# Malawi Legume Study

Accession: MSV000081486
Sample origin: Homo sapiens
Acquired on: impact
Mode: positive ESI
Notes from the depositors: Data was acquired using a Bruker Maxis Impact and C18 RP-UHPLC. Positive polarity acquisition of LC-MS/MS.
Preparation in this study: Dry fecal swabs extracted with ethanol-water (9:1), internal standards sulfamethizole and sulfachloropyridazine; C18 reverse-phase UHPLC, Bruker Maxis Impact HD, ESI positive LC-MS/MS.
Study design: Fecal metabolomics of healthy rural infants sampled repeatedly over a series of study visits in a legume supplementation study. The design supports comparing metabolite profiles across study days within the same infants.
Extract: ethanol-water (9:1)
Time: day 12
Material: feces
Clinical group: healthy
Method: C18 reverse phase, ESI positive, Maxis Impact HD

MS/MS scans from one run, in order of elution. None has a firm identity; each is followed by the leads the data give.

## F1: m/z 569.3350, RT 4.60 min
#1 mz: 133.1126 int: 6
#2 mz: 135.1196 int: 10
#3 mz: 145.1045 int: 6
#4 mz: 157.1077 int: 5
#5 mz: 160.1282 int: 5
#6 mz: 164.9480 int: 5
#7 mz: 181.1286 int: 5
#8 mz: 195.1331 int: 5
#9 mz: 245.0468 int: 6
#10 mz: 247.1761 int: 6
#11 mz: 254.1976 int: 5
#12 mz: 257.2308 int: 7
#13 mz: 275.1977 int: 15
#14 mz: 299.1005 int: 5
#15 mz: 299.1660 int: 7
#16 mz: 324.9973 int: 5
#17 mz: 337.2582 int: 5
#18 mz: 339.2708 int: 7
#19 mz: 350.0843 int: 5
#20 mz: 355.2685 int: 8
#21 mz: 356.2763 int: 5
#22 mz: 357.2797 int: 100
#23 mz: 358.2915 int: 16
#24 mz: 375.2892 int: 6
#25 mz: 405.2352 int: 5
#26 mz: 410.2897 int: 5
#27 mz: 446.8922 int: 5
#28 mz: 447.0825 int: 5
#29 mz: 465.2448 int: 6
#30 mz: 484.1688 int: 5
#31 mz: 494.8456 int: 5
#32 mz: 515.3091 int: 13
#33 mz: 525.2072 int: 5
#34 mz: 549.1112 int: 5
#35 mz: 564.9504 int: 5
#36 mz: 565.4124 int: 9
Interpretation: [M+H]+ of C30H48O10; a weak lead is CC(CCC(=O)O)C1CCC2C3C(O)CC4CC(OC5OC(C(=O)O)C(O)C(O)C5O)CCC4(C)C3CCC12C or something close to it. Likely class: Steroids and steroid derivatives. (p = 0.59).
Peaks: 299.1660 C19H23O3+; 337.2582 C17H37O6+; 339.2708 C24H35O+; 357.2797 C24H37O2+; 375.2892 C24H39O3+; 465.2448 C25H37O8+

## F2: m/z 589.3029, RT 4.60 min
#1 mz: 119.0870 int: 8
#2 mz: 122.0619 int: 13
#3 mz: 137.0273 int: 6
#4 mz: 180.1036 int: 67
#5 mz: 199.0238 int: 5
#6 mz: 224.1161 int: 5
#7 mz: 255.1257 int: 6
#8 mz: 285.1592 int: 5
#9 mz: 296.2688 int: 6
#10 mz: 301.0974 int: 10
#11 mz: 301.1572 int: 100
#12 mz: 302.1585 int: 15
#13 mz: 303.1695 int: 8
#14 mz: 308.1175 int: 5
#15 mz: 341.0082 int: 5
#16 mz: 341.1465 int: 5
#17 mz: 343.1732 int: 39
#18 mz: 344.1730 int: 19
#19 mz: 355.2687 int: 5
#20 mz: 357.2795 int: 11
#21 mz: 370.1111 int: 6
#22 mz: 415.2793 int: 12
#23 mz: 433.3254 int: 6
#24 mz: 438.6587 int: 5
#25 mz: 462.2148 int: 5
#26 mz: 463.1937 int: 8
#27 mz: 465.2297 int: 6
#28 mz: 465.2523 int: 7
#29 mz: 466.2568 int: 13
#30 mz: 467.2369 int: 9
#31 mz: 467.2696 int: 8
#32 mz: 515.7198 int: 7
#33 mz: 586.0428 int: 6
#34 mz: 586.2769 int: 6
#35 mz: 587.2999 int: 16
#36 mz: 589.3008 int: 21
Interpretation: Ion C33H41N4O6+, likely [M+H]+ of C33H40N4O6; structure open. Likely class: Tetrapyrroles and derivatives. (p = 0.72).
Peaks: 285.1592 C17H21N2O2+; 301.0974 C19H13N2O2+; 303.1695 C17H23N2O3+; 308.1175 C21H14N3+; 341.1465 C14H21N4O6+; 463.1937 C31H27O4+; 465.2297 C28H33O6+; 466.2568 C28H36NO5+; 467.2369 C30H31N2O3+; 467.2696 C31H35N2O2+; 589.3008 precursor
Candidates for C33H40N4O6 [M+H]+, with the chance of each: CCC1=C(C)C(=Cc2[nH]c(Cc3[nH]c(C=C4NC(=O)C(C)=C4CC)c(C)c3CCC(=O)O)c(CCC(=O)O)c2C)NC1=O (0.30); C=CC1=C(C)C(CC2=NC(=Cc3[nH]c(CC4NC(=O)C(C)=C4CC)c(C)c3CCC(=O)O)C(CCC(=O)O)=C2C)NC1=O (0.06); other (0.64)

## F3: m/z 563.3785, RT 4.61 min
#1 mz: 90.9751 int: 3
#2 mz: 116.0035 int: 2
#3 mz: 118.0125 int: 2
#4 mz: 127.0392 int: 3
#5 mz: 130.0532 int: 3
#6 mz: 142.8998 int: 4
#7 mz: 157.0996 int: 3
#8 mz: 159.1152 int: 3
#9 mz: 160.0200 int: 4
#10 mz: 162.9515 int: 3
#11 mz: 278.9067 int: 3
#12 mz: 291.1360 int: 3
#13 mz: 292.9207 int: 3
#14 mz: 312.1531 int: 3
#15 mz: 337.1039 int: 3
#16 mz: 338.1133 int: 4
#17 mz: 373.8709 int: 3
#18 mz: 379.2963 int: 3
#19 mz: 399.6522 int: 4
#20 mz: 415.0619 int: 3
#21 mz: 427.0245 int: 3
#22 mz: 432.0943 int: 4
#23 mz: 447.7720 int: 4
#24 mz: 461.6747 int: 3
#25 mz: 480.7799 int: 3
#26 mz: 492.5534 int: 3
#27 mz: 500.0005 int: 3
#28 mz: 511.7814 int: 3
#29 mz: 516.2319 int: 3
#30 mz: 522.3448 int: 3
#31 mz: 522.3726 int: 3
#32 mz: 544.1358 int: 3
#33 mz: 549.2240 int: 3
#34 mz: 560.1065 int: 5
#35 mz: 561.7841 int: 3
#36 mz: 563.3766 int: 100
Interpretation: The ion is C27H56NaO10+. This ion alone may not settle the call.

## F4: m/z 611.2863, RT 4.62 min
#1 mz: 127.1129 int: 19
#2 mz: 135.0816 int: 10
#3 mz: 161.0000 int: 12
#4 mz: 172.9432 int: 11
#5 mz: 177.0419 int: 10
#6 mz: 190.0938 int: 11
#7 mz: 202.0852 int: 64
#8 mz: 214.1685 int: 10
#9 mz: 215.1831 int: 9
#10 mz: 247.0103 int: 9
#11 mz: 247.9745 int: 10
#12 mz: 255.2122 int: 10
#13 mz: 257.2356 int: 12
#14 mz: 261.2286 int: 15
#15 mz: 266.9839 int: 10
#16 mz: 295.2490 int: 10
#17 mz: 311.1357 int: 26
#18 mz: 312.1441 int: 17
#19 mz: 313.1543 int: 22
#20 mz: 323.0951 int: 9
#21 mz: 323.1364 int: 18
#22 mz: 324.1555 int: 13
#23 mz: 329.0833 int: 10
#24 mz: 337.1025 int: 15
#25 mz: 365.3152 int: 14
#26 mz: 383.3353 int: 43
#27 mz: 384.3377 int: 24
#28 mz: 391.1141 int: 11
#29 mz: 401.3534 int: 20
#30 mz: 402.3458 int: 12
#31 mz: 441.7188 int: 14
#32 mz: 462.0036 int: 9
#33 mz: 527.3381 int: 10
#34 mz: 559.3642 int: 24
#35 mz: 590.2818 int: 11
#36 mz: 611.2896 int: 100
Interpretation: Ion C33H40N4NaO6+, likely [M+Na]+ of C33H40N4O6; structure open. Likely class: Tetrapyrroles and derivatives. A better scan would help confirm this. (p = 0.83).
Peaks: 127.1129 C8H15O+; 135.0816 C9H11O+; 190.0938 C8H13N3NaO+; 255.2122 C19H27+; 337.1025 C18H18NaO5+; 611.2896 precursor
Candidates for C33H40N4O6 [M+Na]+, with the chance of each: C=CC1=C(C)C(Cc2[nH]c(Cc3[nH]c(CC4NC(=O)C(C)=C4C=C)c(C)c3CCC(=O)O)c(CCC(=O)O)c2C)NC1=O (0.39); C=CC1=C(C)C(Cc2[nH]c(Cc3[nH]c(CC4NC(=O)C(C=C)=C4C)c(C)c3CCC(=O)O)c(CCC(=O)O)c2C)NC1=O (in silico) (0.05); other (0.56)

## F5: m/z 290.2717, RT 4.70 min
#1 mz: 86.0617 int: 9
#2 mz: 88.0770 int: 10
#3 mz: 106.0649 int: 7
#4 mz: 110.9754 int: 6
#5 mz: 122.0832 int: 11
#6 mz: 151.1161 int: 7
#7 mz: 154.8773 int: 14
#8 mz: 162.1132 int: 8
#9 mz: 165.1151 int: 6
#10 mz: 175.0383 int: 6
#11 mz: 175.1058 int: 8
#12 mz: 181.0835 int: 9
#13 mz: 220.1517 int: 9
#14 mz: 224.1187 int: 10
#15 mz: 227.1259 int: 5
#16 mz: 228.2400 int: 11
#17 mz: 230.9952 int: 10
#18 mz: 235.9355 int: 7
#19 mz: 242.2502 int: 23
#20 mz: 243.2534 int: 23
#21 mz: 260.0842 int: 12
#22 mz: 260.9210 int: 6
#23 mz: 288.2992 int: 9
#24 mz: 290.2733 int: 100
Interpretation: Small ions: 88.0770 C4H10NO+.

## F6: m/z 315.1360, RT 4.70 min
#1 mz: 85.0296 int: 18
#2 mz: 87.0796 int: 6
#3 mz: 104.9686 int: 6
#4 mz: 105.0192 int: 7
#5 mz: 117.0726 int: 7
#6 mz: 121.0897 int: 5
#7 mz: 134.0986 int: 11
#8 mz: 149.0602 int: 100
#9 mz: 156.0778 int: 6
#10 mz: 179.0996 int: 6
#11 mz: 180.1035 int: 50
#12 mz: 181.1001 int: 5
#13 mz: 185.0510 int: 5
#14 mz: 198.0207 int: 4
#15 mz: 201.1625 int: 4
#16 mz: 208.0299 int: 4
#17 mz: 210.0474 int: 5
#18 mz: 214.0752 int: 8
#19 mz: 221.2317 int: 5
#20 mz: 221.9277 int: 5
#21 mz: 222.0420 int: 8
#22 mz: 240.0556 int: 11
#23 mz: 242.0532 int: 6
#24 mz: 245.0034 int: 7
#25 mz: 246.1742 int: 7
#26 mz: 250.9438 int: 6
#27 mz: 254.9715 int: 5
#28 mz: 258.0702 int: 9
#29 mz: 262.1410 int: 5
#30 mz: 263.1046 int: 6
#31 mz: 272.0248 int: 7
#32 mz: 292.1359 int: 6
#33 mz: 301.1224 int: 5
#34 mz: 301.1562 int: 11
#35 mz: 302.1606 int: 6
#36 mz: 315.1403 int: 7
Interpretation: Tentative composition C17H19N2O4+. A better scan would help confirm this. (p = 0.74).
Peaks: 85.0296 C4H5O2+; 87.0796 C5H11O+; 105.0192 C3H5O4+; 149.0602 C9H9O2+; 180.1035 C10H14NO2+; 181.1001 C14H13+; 263.1046 C13H15N2O4+

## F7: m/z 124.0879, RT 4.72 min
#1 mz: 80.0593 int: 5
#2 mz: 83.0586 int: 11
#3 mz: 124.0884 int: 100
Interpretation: Tentative composition C6H10N3+. A better scan would help confirm this.

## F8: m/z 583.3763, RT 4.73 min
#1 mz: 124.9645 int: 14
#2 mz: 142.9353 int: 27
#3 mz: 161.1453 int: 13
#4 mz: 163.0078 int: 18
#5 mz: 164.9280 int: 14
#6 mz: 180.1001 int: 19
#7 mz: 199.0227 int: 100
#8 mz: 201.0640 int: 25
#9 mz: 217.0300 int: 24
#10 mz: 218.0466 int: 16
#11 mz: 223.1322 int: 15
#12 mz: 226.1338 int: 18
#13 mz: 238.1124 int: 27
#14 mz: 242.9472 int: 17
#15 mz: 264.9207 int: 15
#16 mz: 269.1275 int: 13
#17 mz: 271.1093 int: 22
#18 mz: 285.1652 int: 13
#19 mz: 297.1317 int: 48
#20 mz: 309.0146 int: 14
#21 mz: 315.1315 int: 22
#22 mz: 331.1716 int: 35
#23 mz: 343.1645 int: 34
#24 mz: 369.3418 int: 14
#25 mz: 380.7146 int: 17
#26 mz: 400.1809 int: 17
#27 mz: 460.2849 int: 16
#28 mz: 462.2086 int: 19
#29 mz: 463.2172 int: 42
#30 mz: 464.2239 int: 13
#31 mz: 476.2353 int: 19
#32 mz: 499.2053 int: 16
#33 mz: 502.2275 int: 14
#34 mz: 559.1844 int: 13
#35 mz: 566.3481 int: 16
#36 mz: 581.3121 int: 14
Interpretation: Precursor loses NH3 to 566.3481.

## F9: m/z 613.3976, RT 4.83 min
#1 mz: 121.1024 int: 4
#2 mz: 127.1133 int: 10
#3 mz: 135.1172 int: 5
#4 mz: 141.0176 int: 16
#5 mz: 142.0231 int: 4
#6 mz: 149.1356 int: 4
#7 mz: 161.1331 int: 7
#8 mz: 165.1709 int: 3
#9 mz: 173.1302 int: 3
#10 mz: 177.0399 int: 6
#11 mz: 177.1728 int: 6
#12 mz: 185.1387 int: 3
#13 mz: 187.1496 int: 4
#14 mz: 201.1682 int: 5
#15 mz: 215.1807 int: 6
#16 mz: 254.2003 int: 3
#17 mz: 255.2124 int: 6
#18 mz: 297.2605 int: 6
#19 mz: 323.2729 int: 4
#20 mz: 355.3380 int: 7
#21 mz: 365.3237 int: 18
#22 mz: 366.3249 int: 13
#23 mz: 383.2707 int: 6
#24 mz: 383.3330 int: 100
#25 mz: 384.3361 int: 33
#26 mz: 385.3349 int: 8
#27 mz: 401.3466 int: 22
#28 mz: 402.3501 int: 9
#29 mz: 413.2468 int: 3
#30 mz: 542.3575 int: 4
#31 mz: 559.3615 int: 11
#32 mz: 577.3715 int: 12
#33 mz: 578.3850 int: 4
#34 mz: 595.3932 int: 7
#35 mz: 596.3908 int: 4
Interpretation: [M+H]+ of C33H56O10; a weak lead is cholestane-3,7,12,25-tetrol-3-glucuronide, CC(CCCC(C)(C)O)C1CCC2C3C(O)CC4CC(OC5OC(C(=O)O)C(O)C(O)C5O)CCC4(C)C3CC(O)C12C or something close to it. Likely class: Steroids and steroid derivatives. (p = 0.51).
Peaks: 135.1172 C10H15+; 141.0176 C6H5O4+; 161.1331 C12H17+; 177.0399 C6H9O6+; 215.1807 C16H23+; 255.2124 C19H27+; 355.3380 C26H43+; 383.3330 C27H43O+; 559.3615 C33H51O7+; 577.3715 C33H53O8+
Candidates for C33H56O10 [M+H]+, with the chance of each: cholestane-3,7,12,25-tetrol-3-glucuronide, CC(CCCC(C)(C)O)C1CCC2C3C(O)CC4CC(OC5OC(C(=O)O)C(O)C(O)C5O)CCC4(C)C3CC(O)C12C (0.20); other (0.80)

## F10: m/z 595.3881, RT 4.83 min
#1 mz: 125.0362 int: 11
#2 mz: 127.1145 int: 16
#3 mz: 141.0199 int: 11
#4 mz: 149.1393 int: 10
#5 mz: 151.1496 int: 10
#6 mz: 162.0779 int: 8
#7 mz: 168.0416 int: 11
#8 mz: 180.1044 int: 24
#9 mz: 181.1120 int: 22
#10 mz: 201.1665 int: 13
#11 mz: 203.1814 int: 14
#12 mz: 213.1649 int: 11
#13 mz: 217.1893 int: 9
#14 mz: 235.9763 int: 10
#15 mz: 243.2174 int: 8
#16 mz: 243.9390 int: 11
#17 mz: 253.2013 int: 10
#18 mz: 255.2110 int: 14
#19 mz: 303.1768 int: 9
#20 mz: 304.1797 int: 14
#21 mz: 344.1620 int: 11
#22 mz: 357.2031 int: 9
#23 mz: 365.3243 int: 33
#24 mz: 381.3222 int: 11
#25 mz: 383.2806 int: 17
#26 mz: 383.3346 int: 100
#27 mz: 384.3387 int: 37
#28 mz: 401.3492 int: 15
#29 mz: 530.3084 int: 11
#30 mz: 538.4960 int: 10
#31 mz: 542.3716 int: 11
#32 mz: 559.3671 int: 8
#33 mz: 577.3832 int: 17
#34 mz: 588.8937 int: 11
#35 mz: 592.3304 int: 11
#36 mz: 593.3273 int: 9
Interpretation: The ion is C33H55O9+. A better scan would help confirm this.

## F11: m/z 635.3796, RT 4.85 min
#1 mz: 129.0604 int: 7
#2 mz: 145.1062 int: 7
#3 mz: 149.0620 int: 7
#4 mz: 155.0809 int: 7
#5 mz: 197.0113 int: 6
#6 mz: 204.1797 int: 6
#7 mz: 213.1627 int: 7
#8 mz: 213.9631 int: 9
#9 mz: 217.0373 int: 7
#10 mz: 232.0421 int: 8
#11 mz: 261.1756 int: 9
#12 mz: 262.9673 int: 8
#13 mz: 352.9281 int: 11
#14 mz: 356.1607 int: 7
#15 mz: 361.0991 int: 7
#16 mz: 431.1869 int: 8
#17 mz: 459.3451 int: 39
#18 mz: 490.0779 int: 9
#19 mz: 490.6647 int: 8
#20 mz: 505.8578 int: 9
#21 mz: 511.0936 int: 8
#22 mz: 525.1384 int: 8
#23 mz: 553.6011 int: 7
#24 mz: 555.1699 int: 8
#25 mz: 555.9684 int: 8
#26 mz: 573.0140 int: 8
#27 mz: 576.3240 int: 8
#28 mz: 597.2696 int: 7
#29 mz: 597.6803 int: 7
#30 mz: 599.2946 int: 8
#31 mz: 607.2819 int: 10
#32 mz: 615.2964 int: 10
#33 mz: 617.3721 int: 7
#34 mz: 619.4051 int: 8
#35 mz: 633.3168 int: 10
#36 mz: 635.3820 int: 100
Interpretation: The ion is C33H56NaO10+. This ion alone may not settle the call.

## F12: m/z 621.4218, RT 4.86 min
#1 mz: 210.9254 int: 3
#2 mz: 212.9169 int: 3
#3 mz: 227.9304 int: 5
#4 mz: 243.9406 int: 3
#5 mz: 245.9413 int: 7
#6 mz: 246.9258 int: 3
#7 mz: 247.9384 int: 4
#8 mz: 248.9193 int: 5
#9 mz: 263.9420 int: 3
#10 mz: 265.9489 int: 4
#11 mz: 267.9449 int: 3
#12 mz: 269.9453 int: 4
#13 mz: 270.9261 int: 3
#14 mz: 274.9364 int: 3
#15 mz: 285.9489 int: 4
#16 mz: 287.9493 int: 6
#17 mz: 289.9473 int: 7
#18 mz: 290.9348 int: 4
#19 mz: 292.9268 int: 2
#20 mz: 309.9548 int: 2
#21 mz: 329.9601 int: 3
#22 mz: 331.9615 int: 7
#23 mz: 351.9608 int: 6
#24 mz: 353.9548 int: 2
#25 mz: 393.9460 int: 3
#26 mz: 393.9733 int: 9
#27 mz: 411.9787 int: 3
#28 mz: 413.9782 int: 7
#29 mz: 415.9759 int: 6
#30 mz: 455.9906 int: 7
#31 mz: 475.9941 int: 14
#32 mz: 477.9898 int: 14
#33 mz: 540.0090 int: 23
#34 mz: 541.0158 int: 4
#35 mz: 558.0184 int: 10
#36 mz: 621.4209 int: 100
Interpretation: The ion is C30H62NaO11+. This ion alone may not settle the call.

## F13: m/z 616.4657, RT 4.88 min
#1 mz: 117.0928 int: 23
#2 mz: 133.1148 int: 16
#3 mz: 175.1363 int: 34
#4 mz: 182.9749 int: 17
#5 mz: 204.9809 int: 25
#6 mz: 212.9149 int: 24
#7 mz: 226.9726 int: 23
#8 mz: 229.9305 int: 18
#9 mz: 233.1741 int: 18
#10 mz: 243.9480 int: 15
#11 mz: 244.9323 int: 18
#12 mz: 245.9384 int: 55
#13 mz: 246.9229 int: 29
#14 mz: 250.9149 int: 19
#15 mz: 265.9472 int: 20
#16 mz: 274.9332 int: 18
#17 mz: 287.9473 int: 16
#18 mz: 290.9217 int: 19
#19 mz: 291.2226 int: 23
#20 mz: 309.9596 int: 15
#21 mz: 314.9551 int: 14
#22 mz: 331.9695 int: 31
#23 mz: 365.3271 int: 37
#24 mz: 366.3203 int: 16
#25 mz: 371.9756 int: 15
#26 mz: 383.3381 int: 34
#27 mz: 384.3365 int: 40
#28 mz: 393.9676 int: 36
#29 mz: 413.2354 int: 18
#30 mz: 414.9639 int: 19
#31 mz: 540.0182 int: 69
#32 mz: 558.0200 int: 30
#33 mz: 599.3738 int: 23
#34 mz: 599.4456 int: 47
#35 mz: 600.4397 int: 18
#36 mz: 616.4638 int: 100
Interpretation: Tentative composition C30H66NO11+. A better scan would help confirm this. Some main peaks are unassigned, so the spectrum may be mixed.

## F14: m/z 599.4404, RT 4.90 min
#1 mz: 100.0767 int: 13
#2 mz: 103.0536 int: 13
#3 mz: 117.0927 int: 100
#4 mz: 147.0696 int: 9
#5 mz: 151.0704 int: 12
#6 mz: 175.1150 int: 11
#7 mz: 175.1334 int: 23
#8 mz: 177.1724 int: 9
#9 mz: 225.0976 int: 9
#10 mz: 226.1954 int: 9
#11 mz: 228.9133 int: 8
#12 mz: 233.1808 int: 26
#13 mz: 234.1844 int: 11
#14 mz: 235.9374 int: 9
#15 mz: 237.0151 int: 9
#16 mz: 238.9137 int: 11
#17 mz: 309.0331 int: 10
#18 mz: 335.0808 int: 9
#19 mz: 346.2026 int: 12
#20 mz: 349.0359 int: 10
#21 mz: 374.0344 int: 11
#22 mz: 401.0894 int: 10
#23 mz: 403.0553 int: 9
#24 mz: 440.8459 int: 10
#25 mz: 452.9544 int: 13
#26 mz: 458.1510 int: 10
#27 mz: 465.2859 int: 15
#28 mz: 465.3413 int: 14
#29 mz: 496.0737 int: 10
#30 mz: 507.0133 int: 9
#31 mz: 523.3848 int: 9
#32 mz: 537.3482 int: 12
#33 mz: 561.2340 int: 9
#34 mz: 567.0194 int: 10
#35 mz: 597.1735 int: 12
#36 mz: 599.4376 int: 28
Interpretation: The ion is C30H63O11+. A better scan would help confirm this. Some main peaks are unassigned, so the spectrum may be mixed.

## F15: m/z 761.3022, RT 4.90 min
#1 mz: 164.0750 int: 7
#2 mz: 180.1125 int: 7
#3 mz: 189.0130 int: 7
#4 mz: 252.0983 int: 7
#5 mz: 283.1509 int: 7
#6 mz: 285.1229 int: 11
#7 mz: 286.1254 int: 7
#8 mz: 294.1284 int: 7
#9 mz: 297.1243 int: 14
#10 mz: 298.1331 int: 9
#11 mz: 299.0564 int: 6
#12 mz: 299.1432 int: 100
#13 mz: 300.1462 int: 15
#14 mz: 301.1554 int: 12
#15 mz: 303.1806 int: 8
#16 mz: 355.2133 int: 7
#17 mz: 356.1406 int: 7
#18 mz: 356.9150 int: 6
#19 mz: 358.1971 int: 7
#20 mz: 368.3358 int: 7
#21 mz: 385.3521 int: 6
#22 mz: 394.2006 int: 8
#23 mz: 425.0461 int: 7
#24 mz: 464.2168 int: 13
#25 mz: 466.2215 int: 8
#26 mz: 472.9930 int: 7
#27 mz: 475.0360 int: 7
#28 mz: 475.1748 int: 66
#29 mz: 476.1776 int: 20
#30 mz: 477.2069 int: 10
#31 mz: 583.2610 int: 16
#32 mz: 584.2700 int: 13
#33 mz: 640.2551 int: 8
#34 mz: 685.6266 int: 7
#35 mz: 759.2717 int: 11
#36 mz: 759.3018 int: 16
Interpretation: Tentative composition C39H45N4O12+. (p = 0.56).
Peaks: 180.1125 C9H14N3O+; 189.0130 C5H5N2O6+; 252.0983 C11H14N3O4+; 283.1509 C10H23N2O7+; 285.1229 C16H17N2O3+; 286.1254 C8H20N3O8+; 297.1243 C17H17N2O3+; 298.1331 C20H16N3+; 301.1554 C17H21N2O3+; 356.1406 C22H18N3O2+; 358.1971 C16H28N3O6+; 425.0461 C16H13N2O12+; 464.2168 C26H30N3O5+; 475.0360 C18H11N4O12+
Candidates for C39H44N4O12 [M+H]+, with the chance of each: Bilirubin glucuronide, C=CC1=C(C)C(=Cc2[nH]c(Cc3[nH]c(C=C4NC(=O)C(C)=C4C=C)c(C)c3CCC(=O)O)c(CCC(=O)OC3OC(C(=O)O)C(O)C(O)C3O)c2C)NC1=O (0.23); mono(glucosyluronic acid)bilirubin, C=CC1=C(C)C(=Cc2[nH]c(Cc3[nH]c(C=C4NC(=O)C(C)=C4C=C)c(C)c3CCC(=O)OC3OC(C(=O)O)C(O)C(O)C3O)c(CCC(=O)O)c2C)NC1=O (0.09); C=CC1=C(C)C(=CC2=NC(Cc3[nH]c(C=C4NC(=O)C(C)=C4C=C)c(C)c3CCC(=O)OC3OC(C(=O)O)C(O)C(O)C3O)C(CCC(=O)O)=C2C)NC1=O (0.05); C=CC1=C(C)C(=Cc2[nH]c(Cc3[nH]c(C=C4NC(=O)C(C)=C4C=C)c(C)c3CCC(=O)O)c(CCC(=O)OC3C(O)OC(C(=O)O)C(O)C3O)c2C)NC1=O (0.04); C=CC1=C(C)C(=Cc2[nH]c(Cc3[nH]c(C=C4NC(=O)C(C)=C4C=C)c(C)c3CCC(=O)OC3C(O)C(O)OC(C(=O)O)C3O)c(CCC(=O)O)c2C)NC1=O (0.04); other (0.55)

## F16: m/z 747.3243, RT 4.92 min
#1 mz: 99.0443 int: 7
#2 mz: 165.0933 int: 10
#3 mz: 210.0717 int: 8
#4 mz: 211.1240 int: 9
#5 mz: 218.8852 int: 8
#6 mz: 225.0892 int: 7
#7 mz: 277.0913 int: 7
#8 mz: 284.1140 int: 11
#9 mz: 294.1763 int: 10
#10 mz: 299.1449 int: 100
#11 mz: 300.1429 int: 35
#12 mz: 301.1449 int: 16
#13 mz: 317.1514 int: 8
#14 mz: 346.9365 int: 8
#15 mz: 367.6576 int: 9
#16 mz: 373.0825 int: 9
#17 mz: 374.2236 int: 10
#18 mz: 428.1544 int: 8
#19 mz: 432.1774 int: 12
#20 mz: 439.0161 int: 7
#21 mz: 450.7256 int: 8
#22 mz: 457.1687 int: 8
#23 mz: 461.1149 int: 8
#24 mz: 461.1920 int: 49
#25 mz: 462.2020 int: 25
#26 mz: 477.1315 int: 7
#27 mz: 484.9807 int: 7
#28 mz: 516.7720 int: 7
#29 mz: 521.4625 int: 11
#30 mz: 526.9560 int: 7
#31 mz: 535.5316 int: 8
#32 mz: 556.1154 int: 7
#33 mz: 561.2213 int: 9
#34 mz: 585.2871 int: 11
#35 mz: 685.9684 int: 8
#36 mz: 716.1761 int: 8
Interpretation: Tentative composition C39H47N4O11+. A better scan would help confirm this. (p = 0.71).
Peaks: 99.0443 C5H7O2+; 210.0717 C5H12N3O6+; 211.1240 C14H15N2+; 284.1140 C13H18NO6+; 373.0825 C21H13N2O5+; 374.2236 C24H28N3O+; 428.1544 C19H26NO10+; 461.1920 C23H29N2O8+; 462.2020 C26H28N3O5+; 477.1315 C25H21N2O8+
Candidates for C39H46N4O11 [M+H]+, with the chance of each: C=CC1=C(C)C(=Cc2[nH]c(Cc3[nH]c(C=C4NC(=O)C(C)=C4C=C)c(C)c3CCC(=O)OCC3OC(O)C(O)C(O)C3O)c(CCC(=O)O)c2C)NC1=O (0.25); C=CC1=C(C)C(=Cc2[nH]c(Cc3[nH]c(C=C4NC(=O)C(C)=C4C=C)c(C)c3CCC(=O)O)c(CCC(=O)OC3OC(CO)C(O)C(O)C3O)c2C)NC1=O (0.05); other (0.70)
